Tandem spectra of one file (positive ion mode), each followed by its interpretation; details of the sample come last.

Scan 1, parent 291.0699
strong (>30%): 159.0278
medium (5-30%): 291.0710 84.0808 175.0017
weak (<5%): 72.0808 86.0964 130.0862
Likely Inosine, O=c1nc[nH]c2c1ncn2C1OC(CO)C(O)C1O (C10H12N4O5, [M+Na]+). Class: Purine nucleosides. Elutes at 0.5 min.
Structure candidates for C10H12N4O5 [M+Na]+, most likely first: Inosine, O=c1nc[nH]c2c1ncn2C1OC(CO)C(O)C1O: 0.81 | not listed: 0.19
Peak formulas, by exact mass: m/z 291.0710 precursor | m/z 159.0278 C5H4N4NaO+ | m/z 84.0808 C5H10N+ | m/z 72.0808 C4H10N+

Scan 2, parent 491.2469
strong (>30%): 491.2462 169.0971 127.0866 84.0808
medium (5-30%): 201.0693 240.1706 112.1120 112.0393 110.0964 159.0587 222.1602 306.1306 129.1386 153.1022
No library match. Candidate ion formulas, none certain: C28H35N4O2S+ (100% of fragment height). Low-mass fragments fit 169.0971 C8H13N2O2+, 153.1022 C8H13N2O+, 129.1386 C7H17N2+, 127.0866 C6H11N2O+, 112.1120 C7H14N+, 112.0393 C5H6NO2+, 110.0964 C7H12N+, 84.0808 C5H10N+. Often a marker: 84.0808 (lysine or pipecolate immonium); isomers are possible. Elutes at 0.5 min.

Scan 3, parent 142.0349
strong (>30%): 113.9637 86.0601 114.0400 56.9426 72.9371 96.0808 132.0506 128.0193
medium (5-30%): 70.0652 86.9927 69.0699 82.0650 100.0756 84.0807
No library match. Formula: undetermined. Neutral losses: CO to 114.0400. Elutes at 0.5 min.

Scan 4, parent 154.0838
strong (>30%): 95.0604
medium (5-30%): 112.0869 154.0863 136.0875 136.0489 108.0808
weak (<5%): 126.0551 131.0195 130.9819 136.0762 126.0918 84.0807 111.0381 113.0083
The ion is C6H13NNaO2+. This ion alone may not settle the call. Much of the strong signal is not assigned to this ion. Elutes at 0.5 min.

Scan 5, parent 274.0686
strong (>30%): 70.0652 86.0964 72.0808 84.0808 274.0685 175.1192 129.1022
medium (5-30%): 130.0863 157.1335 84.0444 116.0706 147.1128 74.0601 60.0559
Tentatively Methyl 2-acetamido-2-deoxy-glucopyranoside, COC1OC(CO)C(O)C(O)C1NC(C)=O or a related isomer (C9H17NO6, [M+K]+). This ion alone may not settle the call. Elutes at 0.5 min.
Peak formulas, by exact mass: m/z 274.0685 precursor | m/z 130.0863 C6H12NO2+ | m/z 116.0706 C5H10NO2+ | m/z 86.0964 C5H12N+ | m/z 84.0808 C5H10N+ | m/z 84.0444 C4H6NO+ | m/z 74.0601 C3H8NO+ | m/z 72.0808 C4H10N+ | m/z 70.0652 C4H8N+

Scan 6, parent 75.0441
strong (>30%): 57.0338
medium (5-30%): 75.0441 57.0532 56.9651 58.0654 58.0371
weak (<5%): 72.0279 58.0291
Ion C3H7O2+, likely [M+H]+ of C3H6O2; structure open. Elutes at 0.5 min.
Structure candidates, most likely first: propionate, CCC(=O)O as [M+H]+: 0.20 | Reuterin, O=CCCO as [M+H]+: 0.13 | Hydroxyacetone, CC(=O)CO as [M+H]+: 0.11 | Glycerol, OCC(O)CO as [M+H-H2O]+: 0.05 | not listed: 0.51
Peak formulas, by exact mass: m/z 75.0441 precursor | m/z 57.0338 C3H5O+

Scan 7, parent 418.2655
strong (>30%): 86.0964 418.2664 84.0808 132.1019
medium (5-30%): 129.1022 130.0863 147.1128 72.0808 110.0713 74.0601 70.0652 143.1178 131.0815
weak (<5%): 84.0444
Ion C18H36N5O6+, likely [M+H]+ of C18H35N5O6; structure open. Class: Polypeptides. Elutes at 0.5 min.
Peak formulas, by exact mass: m/z 418.2664 precursor | m/z 147.1128 C6H15N2O2+ | m/z 143.1178 C7H15N2O+ | m/z 132.1019 C6H14NO2+ | m/z 131.0815 C5H11N2O2+ | m/z 130.0863 C6H12NO2+ | m/z 129.1022 C6H13N2O+ | m/z 110.0713 C5H8N3+ | m/z 86.0964 C5H12N+ | m/z 84.0808 C5H10N+ | m/z 84.0444 C4H6NO+ | m/z 74.0601 C3H8NO+ | m/z 72.0808 C4H10N+ | m/z 70.0652 C4H8N+

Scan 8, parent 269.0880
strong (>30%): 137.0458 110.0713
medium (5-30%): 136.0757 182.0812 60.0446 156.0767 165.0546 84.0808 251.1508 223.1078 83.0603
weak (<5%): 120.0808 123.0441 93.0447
Likely Inosine, O=c1nc[nH]c2c1ncn2C1OC(CO)C(O)C1O (C10H12N4O5, [M+H]+). Class: Purine nucleosides. Elutes at 0.5 min.
Structure candidates for C10H12N4O5 [M+H]+, most likely first: Inosine, O=c1nc[nH]c2c1ncn2C1OC(CO)C(O)C1O: 0.78 | Allopurinol riboside, OCC1OC(n2ncc3c(O)ncnc32)C(O)C1O: 0.04 | not listed: 0.18
Peak formulas, by exact mass: m/z 182.0812 C9H12NO3+ | m/z 156.0767 C6H10N3O2+ | m/z 137.0458 C5H5N4O+ (piece *n1cnc2c(=O)nc[nH]c21) | m/z 136.0757 C8H10NO+ | m/z 123.0441 C7H7O2+ | m/z 120.0808 C8H10N+ | m/z 110.0713 C5H8N3+ | m/z 84.0808 C5H10N+ | m/z 83.0603 C4H7N2+ | m/z 60.0446 C2H6NO+

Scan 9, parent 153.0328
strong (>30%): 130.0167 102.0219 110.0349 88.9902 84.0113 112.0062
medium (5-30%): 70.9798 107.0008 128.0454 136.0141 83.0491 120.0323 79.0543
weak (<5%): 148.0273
Likely magnesium adduct ion: MgC5H9N2S+. Elutes at 0.5 min.

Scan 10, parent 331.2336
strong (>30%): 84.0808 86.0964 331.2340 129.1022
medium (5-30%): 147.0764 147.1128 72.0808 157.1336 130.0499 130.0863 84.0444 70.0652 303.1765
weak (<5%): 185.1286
Tentatively Lys-Ala-Leu, CC(C)CC(NC(=O)C(C)NC(=O)C(N)CCCCN)C(=O)O or a related isomer (C15H30N4O4, [M+H]+). Elutes at 0.5 min.
Structure candidates for C15H30N4O4 [M+H]+, most likely first: Lys-Ala-Ile, CCC(C)C(NC(=O)C(C)NC(=O)C(N)CCCCN)C(=O)O: 0.30 | Lys-Ala-Leu, CC(C)CC(NC(=O)C(C)NC(=O)C(N)CCCCN)C(=O)O: 0.12 | Lys-Ile-Ala, CCC(C)C(NC(=O)C(N)CCCCN)C(=O)NC(C)C(=O)O: 0.05 | not listed: 0.53
Peak formulas, by exact mass: m/z 331.2340 precursor | m/z 185.1286 C9H17N2O2+ | m/z 157.1336 C8H17N2O+ | m/z 147.1128 C6H15N2O2+ | m/z 147.0764 C5H11N2O3+ | m/z 130.0863 C6H12NO2+ | m/z 130.0499 C5H8NO3+ | m/z 129.1022 C6H13N2O+ | m/z 86.0964 C5H12N+ | m/z 84.0808 C5H10N+ | m/z 84.0444 C4H6NO+ | m/z 72.0808 C4H10N+ | m/z 70.0652 C4H8N+

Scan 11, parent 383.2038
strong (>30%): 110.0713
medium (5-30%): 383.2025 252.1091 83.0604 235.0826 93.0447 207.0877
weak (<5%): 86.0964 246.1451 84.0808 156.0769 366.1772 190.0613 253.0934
Tentatively CC(C)CC(NC(=O)C(CC(N)=O)NC(=O)C(N)Cc1cnc[nH]1)C(=O)O or a related isomer (C16H26N6O5, [M+H]+). Class: Polypeptides. Elutes at 0.5 min.
Peak formulas, by exact mass: m/z 383.2025 precursor | m/z 252.1091 C10H14N5O3+ | m/z 235.0826 C10H11N4O3+ | m/z 207.0877 C9H11N4O2+ | m/z 110.0713 C5H8N3+ | m/z 93.0447 C5H5N2+ | m/z 86.0964 C5H12N+ | m/z 83.0604 C4H7N2+

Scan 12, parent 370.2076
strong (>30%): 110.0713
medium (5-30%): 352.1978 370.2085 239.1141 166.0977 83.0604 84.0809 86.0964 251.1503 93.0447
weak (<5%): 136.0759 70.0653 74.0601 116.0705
Tentatively CC(C)CC(N)C(=O)NC(C(=O)NC(Cc1cnc[nH]1)C(=O)O)C(C)O or a related isomer (C16H27N5O5, [M+H]+). Class: Polypeptides. Elutes at 0.6 min.
Peak formulas, by exact mass: m/z 370.2085 precursor | m/z 352.1978 C16H26N5O4+ | m/z 251.1503 C12H19N4O2+ | m/z 239.1141 C10H15N4O3+ | m/z 166.0977 C8H12N3O+ | m/z 136.0759 C8H10NO+ | m/z 110.0713 C5H8N3+ | m/z 93.0447 C5H5N2+ | m/z 86.0964 C5H12N+ | m/z 84.0809 C5H10N+ | m/z 83.0604 C4H7N2+

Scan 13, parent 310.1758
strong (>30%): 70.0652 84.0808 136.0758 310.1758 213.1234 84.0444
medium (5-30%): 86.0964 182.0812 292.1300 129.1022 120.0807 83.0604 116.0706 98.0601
Tentatively Pro-Pro-Pro, O=C(O)C1CCCN1C(=O)C1CCCN1C(=O)C1CCCN1 or a related isomer (C15H23N3O4, [M+H]+). Class: Polypeptides. Elutes at 0.6 min.
Structure candidates for C15H23N3O4 [M+H]+, most likely first: Pro-Pro-Pro, O=C(O)C1CCCN1C(=O)C1CCCN1C(=O)C1CCCN1: 0.70 | not listed: 0.30
Peak formulas, by exact mass: m/z 310.1758 precursor | m/z 213.1234 C10H17N2O3+ | m/z 182.0812 C9H12NO3+ | m/z 136.0758 C8H10NO+ | m/z 129.1022 C6H13N2O+ | m/z 120.0807 C8H10N+ | m/z 116.0706 C5H10NO2+ | m/z 98.0601 C5H8NO+ | m/z 86.0964 C5H12N+ | m/z 84.0808 C5H10N+ | m/z 84.0444 C4H6NO+ | m/z 83.0604 C4H7N2+ | m/z 70.0652 C4H8N+

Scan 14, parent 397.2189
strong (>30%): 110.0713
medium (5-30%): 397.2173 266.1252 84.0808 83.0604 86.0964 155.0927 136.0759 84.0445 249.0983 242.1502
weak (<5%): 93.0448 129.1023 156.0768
Tentatively CC(C)CC(NC(=O)C(CCC(N)=O)NC(=O)C(N)Cc1cnc[nH]1)C(=O)O or a related isomer (C17H28N6O5, [M+H]+). Class: Polypeptides. Elutes at 0.6 min.
Peak formulas, by exact mass: m/z 397.2173 precursor | m/z 266.1252 C11H16N5O3+ | m/z 249.0983 C11H13N4O3+ | m/z 242.1502 C11H20N3O3+ | m/z 155.0927 C6H11N4O+ | m/z 136.0759 C8H10NO+ | m/z 129.1023 C6H13N2O+ | m/z 110.0713 C5H8N3+ | m/z 93.0448 C5H5N2+ | m/z 86.0964 C5H12N+ | m/z 84.0808 C5H10N+ | m/z 84.0445 C4H6NO+ | m/z 83.0604 C4H7N2+

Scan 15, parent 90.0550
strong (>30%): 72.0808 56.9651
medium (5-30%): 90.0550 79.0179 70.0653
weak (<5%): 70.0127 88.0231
The ion is C3H8NO2+. May be an in-source fragment. Much of the strong signal is not assigned to this ion. Elutes at 0.6 min.

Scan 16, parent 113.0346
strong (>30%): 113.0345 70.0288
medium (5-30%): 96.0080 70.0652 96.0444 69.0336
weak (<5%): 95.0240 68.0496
Tentatively Uracil, O=c1cc[nH]c(=O)[nH]1 or a related isomer (C4H4N2O2, [M+H]+). Class: Diazines. Elutes at 0.6 min.
Structure candidates for C4H4N2O2 [M+H]+, most likely first: Uracil, O=c1cc[nH]c(=O)[nH]1: 0.44 | not listed: 0.56
Peak formulas, by exact mass: m/z 113.0345 precursor | m/z 96.0080 C4H2NO2+ | m/z 95.0240 C4H3N2O+ | m/z 70.0288 C3H4NO+

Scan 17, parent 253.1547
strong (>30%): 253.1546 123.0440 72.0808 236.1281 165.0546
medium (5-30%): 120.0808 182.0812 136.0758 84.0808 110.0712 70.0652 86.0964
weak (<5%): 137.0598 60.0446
Tentatively N-(4-aminobutyl)-3-(3,4-dihydroxyphenyl)propanimidic acid, NCCCCNC(=O)CCc1ccc(O)c(O)c1 (C13H20N2O3, [M+H]+). Elutes at 0.6 min.
Structure candidates for C13H20N2O3 [M+H]+, most likely first: N-(4-aminobutyl)-3-(3,4-dihydroxyphenyl)propanimidic acid, NCCCCNC(=O)CCc1ccc(O)c(O)c1: 0.54 | not listed: 0.46
Peak formulas, by exact mass: m/z 253.1546 precursor | m/z 236.1281 C13H18NO3+ | m/z 182.0812 C9H12NO3+ | m/z 165.0546 C9H9O3+ | m/z 137.0598 C8H9O2+ | m/z 136.0758 C8H10NO+ | m/z 123.0440 C7H7O2+ | m/z 120.0808 C8H10N+ | m/z 86.0964 C5H12N+ | m/z 84.0808 C5H10N+ | m/z 72.0808 C4H10N+ | m/z 70.0652 C4H8N+ | m/z 60.0446 C2H6NO+

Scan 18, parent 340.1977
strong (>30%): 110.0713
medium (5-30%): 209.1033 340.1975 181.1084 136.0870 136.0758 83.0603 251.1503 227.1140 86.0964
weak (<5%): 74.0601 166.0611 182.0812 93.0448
Tentatively CC(C)CC(N)C(=O)NC(Cc1cnc[nH]1)C(=O)NC(C)C(=O)O or a related isomer (C15H25N5O4, [M+H]+). Class: Polypeptides. Elutes at 0.6 min.
Peak formulas, by exact mass: m/z 340.1975 precursor | m/z 251.1503 C12H19N4O2+ | m/z 227.1140 C9H15N4O3+ | m/z 209.1033 C9H13N4O2+ | m/z 182.0812 C9H12NO3+ | m/z 181.1084 C8H13N4O+ | m/z 166.0611 C7H8N3O2+ | m/z 136.0870 C7H10N3+ | m/z 136.0758 C8H10NO+ | m/z 110.0713 C5H8N3+ | m/z 93.0448 C5H5N2+ | m/z 86.0964 C5H12N+ | m/z 83.0603 C4H7N2+ | m/z 74.0601 C3H8NO+

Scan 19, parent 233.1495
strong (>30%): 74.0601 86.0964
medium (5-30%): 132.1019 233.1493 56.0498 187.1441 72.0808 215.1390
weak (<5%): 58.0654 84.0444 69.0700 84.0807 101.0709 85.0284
Ion C10H21N2O4+, likely [M+H]+ of C10H20N2O4; structure open. Elutes at 0.6 min.
Structure candidates for C10H20N2O4 [M+H]+, most likely first: Threonylleucine, CC(C)CC(NC(=O)C(N)C(C)O)C(=O)O: 0.30 | Thr-Ile, CCC(C)C(NC(=O)C(N)C(C)O)C(=O)O: 0.10 | not listed: 0.60
Peak formulas, by exact mass: m/z 233.1493 precursor | m/z 215.1390 C10H19N2O3+ | m/z 187.1441 C9H19N2O2+ | m/z 132.1019 C6H14NO2+ | m/z 86.0964 C5H12N+ | m/z 74.0601 C3H8NO+ | m/z 72.0808 C4H10N+ | m/z 56.0498 C3H6N+

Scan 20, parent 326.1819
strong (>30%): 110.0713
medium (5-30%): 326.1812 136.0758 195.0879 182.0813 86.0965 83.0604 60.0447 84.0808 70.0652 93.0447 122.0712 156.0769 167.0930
Ion C14H24N5O4+, likely [M+H]+ of C14H23N5O4; structure open. Class: Polypeptides. Elutes at 0.6 min.
Structure candidates for C14H23N5O4 [M+H]+, most likely first: CC(C)CC(NC(=O)CNC(=O)C(N)Cc1cnc[nH]1)C(=O)O: 0.06 | CCC(C)C(NC(=O)CNC(=O)C(N)Cc1cnc[nH]1)C(=O)O: 0.05 | not listed: 0.89
Peak formulas, by exact mass: m/z 326.1812 precursor | m/z 195.0879 C8H11N4O2+ | m/z 182.0813 C9H12NO3+ | m/z 167.0930 C7H11N4O+ | m/z 156.0769 C6H10N3O2+ | m/z 136.0758 C8H10NO+ | m/z 122.0712 C6H8N3+ | m/z 110.0713 C5H8N3+ | m/z 93.0447 C5H5N2+ | m/z 86.0965 C5H12N+ | m/z 84.0808 C5H10N+ | m/z 83.0604 C4H7N2+ | m/z 70.0652 C4H8N+ | m/z 60.0447 C2H6NO+

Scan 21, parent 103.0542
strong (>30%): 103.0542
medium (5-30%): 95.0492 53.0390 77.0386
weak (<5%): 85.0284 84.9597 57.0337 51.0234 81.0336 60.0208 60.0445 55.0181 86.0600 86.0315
The ion is C8H7+. Elutes at 0.6 min.

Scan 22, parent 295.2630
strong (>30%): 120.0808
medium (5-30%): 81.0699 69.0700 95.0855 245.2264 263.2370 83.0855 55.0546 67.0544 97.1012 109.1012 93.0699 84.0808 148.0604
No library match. Formula: undetermined. Neutral losses: CH4O to 263.2370. Low-mass fragments fit 109.1012 C8H13+, 97.1012 C7H13+, 95.0855 C7H11+, 93.0699 C7H9+, 84.0808 C5H10N+, 83.0855 C6H11+, 81.0699 C6H9+, 69.0700 C5H9+, 67.0544 C5H7+, 55.0546 C4H7+. Elutes at 0.7 min.

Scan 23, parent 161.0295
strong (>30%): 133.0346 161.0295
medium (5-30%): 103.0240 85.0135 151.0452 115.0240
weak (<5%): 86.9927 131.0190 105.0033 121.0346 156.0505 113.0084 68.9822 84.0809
Likely magnesium adduct ion: MgC4H9O5+. Elutes at 0.7 min.

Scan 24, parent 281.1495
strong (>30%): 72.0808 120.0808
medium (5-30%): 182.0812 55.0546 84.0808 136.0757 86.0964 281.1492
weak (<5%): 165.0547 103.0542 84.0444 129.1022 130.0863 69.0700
Tentatively Val-Tyr, CC(C)C(N)C(=O)NC(Cc1ccc(O)cc1)C(=O)O or a related isomer (C14H20N2O4, [M+H]+). Class: Carboxylic acids and derivatives. Elutes at 0.7 min.
Structure candidates for C14H20N2O4 [M+H]+, most likely first: Val-Tyr, CC(C)C(N)C(=O)NC(Cc1ccc(O)cc1)C(=O)O: 0.54 | not listed: 0.46
Peak formulas, by exact mass: m/z 281.1492 precursor | m/z 182.0812 C9H12NO3+ | m/z 165.0547 C9H9O3+ | m/z 136.0757 C8H10NO+ | m/z 120.0808 C8H10N+ | m/z 103.0542 C8H7+ | m/z 86.0964 C5H12N+ | m/z 84.0808 C5H10N+ | m/z 72.0808 C4H10N+ | m/z 55.0546 C4H7+

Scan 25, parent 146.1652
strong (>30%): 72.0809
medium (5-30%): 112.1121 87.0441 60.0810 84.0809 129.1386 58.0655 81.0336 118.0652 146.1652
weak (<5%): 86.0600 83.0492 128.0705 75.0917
Likely spermidine, NCCCCNCCCN (C7H19N3, [M+H]+). Class: Organonitrogen compounds. Elutes at 0.7 min.
Structure candidates for C7H19N3 [M+H]+, most likely first: spermidine, NCCCCNCCCN: 0.89 | not listed: 0.11
Peak formulas, by exact mass: m/z 146.1652 precursor | m/z 129.1386 C7H17N2+ | m/z 75.0917 C3H11N2+ | m/z 72.0809 C4H10N+ (piece *CCCCN) | m/z 60.0810 C3H10N+ | m/z 58.0655 C3H8N+

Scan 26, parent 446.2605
strong (>30%): 84.0808 86.0964 129.1022 446.2556 70.0652 72.0808
medium (5-30%): 84.0444 130.0862 147.1127 102.0550 147.0764 130.0500 143.1180 260.1977
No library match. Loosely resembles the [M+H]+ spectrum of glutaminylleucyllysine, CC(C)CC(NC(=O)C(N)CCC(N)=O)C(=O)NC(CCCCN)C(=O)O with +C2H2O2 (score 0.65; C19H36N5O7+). Candidate ion formulas, none certain: C19H36N5O7+ (100% of fragment height). Top candidate: [M+H]+ of C19H35N5O7. If C19H36N5O7+: fragment formulas: 260.1977 C12H26N3O3+, 147.1127 C6H15N2O2+, 147.0764 C5H11N2O3+, 143.1180 C7H15N2O+, 130.0862 C6H12NO2+, 130.0500 C5H8NO3+, 129.1022 C6H13N2O+, 102.0550 C4H8NO2+, 86.0964 C5H12N+, 84.0808 C5H10N+, 84.0444 C4H6NO+, 72.0808 C4H10N+, 70.0652 C4H8N+. Elutes at 0.7 min.

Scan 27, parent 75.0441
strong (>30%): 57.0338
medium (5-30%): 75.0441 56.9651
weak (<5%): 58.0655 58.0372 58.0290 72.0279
Ion C3H7O2+, likely [M+H]+ of C3H6O2; structure open. Elutes at 0.7 min.
Structure candidates, most likely first: propionate, CCC(=O)O as [M+H]+: 0.21 | Reuterin, O=CCCO as [M+H]+: 0.13 | Hydroxyacetone, CC(=O)CO as [M+H]+: 0.11 | Glycerol, OCC(O)CO as [M+H-H2O]+: 0.05 | not listed: 0.50
Peak formulas, by exact mass: m/z 75.0441 precursor | m/z 57.0338 C3H5O+

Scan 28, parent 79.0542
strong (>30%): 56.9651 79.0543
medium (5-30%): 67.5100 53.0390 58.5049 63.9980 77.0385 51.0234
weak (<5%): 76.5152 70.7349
The ion is C6H7+. Much of the strong signal is not assigned to this ion. Elutes at 0.7 min.

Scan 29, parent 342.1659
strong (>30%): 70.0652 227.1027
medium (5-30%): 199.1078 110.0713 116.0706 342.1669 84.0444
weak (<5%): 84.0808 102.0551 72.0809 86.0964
Likely Pro-Glu-Pro, O=C(O)CCC(NC(=O)C1CCCN1)C(=O)N1CCCC1C(=O)O or a close isomer (C15H23N3O6, [M+H]+). Class: Polypeptides. Elutes at 0.7 min.
Structure candidates for C15H23N3O6 [M+H]+, most likely first: Pro-Glu-Pro, O=C(O)CCC(NC(=O)C1CCCN1)C(=O)N1CCCC1C(=O)O: 0.73 | not listed: 0.27
Peak formulas, by exact mass: m/z 342.1669 precursor | m/z 227.1027 C10H15N2O4+ | m/z 199.1078 C9H15N2O3+ | m/z 116.0706 C5H10NO2+ | m/z 110.0713 C5H8N3+ | m/z 84.0808 C5H10N+ | m/z 84.0444 C4H6NO+ | m/z 70.0652 C4H8N+

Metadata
Organism or sample type: Mus musculus
Acquired on: Q Exactive
Material: colon contents
Method: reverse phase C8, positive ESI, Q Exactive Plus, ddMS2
Time: 89 days post infection
Treatment: Trypanosoma cruzi infection
Title: Mice GIMap Large-Intestine Positive
